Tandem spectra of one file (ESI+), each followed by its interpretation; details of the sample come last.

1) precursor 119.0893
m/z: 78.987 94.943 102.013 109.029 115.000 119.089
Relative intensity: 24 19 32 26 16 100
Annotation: Ion formula probably C6H15S+. It comes off at 1.2 min.

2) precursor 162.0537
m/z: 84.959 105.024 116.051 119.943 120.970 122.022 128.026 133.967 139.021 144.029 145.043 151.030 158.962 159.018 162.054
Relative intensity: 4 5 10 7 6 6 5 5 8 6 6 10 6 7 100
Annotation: The ion is C9H8NO2+. A better scan would help confirm this. It comes off at 1.6 min.

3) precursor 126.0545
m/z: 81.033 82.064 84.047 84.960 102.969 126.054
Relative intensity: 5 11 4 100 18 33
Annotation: The ion is C6H8NO2+. Some main peaks are unassigned, so the spectrum may be mixed. It comes off at 2.0 min.

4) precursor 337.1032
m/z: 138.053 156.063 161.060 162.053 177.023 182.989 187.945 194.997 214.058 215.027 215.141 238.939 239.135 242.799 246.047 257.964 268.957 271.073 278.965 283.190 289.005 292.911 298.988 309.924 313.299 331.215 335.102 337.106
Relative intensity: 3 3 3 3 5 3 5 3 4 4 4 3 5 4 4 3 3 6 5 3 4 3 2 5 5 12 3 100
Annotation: Ion formula probably C18H18NaO5+. This ion alone may not settle the call. It comes off at 2.3 min.

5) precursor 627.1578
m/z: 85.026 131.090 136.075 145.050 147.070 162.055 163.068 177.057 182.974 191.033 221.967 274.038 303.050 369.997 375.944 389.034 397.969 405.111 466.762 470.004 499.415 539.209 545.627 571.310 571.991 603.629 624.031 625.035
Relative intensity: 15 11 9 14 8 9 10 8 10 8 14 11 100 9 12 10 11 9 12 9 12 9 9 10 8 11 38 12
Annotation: Ion formula probably C27H31O17+. Some main peaks are unassigned, so the spectrum may be mixed. It comes off at 2.5 min.

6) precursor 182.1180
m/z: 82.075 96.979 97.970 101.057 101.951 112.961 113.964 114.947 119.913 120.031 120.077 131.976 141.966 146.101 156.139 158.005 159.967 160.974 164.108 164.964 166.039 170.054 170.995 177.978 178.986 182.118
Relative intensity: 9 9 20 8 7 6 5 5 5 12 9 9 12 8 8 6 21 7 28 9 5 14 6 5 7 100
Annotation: Likely formula C10H15NO2 ([M+H]+, ion C10H16NO2+). It comes off at 3.5 min.

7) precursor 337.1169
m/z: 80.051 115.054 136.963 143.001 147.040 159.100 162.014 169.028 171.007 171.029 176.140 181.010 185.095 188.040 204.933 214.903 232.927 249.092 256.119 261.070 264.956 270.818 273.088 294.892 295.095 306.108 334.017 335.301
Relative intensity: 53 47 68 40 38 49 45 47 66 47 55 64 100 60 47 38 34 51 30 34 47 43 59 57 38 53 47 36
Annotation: The ion is C17H18N2NaO4+. This ion alone may not settle the call. It comes off at 3.9 min.

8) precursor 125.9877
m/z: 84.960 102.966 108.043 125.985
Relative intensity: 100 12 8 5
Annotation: Reads as inorganic or metal-containing ion. It comes off at 4.4 min.

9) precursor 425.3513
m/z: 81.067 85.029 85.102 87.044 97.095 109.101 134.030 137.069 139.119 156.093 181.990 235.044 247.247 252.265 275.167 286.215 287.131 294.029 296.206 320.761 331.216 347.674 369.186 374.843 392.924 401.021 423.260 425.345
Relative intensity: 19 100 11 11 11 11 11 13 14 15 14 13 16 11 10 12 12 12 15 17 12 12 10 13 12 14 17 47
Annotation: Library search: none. Formula: undetermined. By mass alone: 109.101 C8H13+, 87.044 C4H7O2+, 85.102 C6H13+, 85.029 C4H5O2+. It comes off at 6.0 min.

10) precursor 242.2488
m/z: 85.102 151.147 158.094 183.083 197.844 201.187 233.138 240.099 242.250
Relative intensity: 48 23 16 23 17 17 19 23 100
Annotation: Ion formula probably C15H32NO+. A better scan would help confirm this. It comes off at 6.6 min.

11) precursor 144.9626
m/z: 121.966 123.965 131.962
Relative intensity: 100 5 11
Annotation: Reads as inorganic or metal-containing ion. It comes off at 10.4 min.

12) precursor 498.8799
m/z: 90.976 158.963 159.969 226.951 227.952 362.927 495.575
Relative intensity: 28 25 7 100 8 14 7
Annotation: Reads as inorganic or metal-containing ion. It comes off at 10.4 min.

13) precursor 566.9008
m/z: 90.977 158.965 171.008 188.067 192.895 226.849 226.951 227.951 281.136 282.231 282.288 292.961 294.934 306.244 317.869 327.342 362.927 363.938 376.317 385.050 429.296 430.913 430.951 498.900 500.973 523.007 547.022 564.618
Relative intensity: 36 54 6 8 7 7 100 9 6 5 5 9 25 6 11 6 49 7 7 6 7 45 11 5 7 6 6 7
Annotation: Reads as inorganic or metal-containing ion. It comes off at 10.5 min.

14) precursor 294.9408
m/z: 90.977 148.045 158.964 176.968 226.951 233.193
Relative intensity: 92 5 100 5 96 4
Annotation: Likely salt cluster ion: C4O4F6Na3+. It comes off at 10.5 min.

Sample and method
Organism: Homo sapiens
MS platform: impact
Sample metadata: extract: ethanol-water (9:1); method: C18 reverse phase, ESI positive, Maxis Impact HD; time: day 12; clinical group: healthy; material: feces
Title: Malawi Legume Study
